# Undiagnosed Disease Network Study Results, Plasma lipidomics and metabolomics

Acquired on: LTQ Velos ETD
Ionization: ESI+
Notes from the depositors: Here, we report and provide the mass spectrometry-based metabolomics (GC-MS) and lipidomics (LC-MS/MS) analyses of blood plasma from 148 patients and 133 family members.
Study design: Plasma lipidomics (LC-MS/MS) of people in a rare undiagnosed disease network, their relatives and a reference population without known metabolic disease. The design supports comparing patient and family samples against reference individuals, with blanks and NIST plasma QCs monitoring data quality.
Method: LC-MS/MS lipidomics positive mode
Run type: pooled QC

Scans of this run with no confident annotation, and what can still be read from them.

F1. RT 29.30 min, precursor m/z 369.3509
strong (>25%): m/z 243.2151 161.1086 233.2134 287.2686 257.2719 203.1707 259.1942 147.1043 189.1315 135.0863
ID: Tentative composition C27H45+. A better scan would help confirm this. Some main peaks are unassigned, so the spectrum may be mixed.

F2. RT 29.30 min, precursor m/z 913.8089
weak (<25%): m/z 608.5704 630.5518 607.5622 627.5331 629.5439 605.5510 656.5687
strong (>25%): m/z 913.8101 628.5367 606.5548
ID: Formula: undetermined. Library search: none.

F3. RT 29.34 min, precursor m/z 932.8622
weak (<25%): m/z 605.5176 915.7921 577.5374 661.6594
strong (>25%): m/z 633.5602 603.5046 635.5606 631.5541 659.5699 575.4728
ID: Tentative composition C59H114NO6+. Some main peaks are unassigned, so the spectrum may be mixed.
